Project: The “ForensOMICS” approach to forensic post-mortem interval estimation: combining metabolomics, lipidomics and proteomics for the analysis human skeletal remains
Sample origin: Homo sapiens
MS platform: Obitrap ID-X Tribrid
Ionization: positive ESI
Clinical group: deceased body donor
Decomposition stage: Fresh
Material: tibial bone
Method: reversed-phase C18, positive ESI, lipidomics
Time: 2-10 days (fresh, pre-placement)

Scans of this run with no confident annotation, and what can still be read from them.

{"spectrum_id": 1, "precursor_mz": 452.5194, "retention_time_s": 195, "collision_energy": 35, "z": "1+", "mz_array": [70.065, 89.060, 133.086, 172.206, 184.206, 239.149, 241.216, 310.347, 312.363, 452.520], "intensity_array": [0.01, 0.01, 0.01, 0.01, 0.02, 0.02, 0.01, 0.01, 0.08, 1.00], "annotation": ["", "", "", "C11H26N+", "C12H26N+", "", "", "C21H44N+ loss of C10H22", "C21H46N+ loss of C10H20", "precursor"]}
[M]+ of C31H66N; a weak lead is tris-decyl(methyl)azanium, CCCCCCCCCC[N+](C)(CCCCCCCCCC)CCCCCCCCCC or something close to it. Likely class: Organonitrogen compounds. Estimated probability 0.68.
Possible structures for C31H66N [M]+ (probability): tris-decyl(methyl)azanium, CCCCCCCCCC[N+](C)(CCCCCCCCCC)CCCCCCCCCC (68%) | not listed (32%)

{"spectrum_id": 2, "precursor_mz": 712.5717, "retention_time_s": 195, "collision_energy": 35, "mz_array": [83.086, 85.102, 87.045, 89.060, 90.064, 126.955, 131.033, 133.087, 134.090, 140.848, 177.113, 221.140, 223.053, 631.503], "intensity_array": [0.09, 0.10, 0.27, 1.00, 0.10, 0.08, 0.08, 0.71, 0.11, 0.09, 0.23, 0.09, 0.09, 0.08], "annotation": ["C6H11+", "C6H13+", "C4H7O2+", "", "", "", "C5H7O4+", "", "", "", "", "", "", ""]}
Ion formula probably C41H78NO8+. A better scan would help confirm this. Estimated probability 0.74. The spectrum may be mixed.

{"spectrum_id": 3, "precursor_mz": 660.5411, "retention_time_s": 196, "collision_energy": 35, "mz_array": [85.101, 89.060, 97.101, 109.101, 133.086, 177.112, 227.128, 229.144, 313.274, 387.239, 467.373, 483.368, 507.405, 625.467], "intensity_array": [0.16, 0.76, 0.18, 0.22, 0.49, 0.22, 0.25, 0.23, 1.00, 0.17, 0.37, 0.18, 0.49, 0.19], "annotation": ["C6H13+", "", "C7H13+", "C8H13+", "", "", "C12H19O4+", "C12H21O4+", "C19H37O3+", "", "", "", "", ""]}
Ion formula probably C37H74NO8+. Estimated probability 0.69. The spectrum may be mixed.
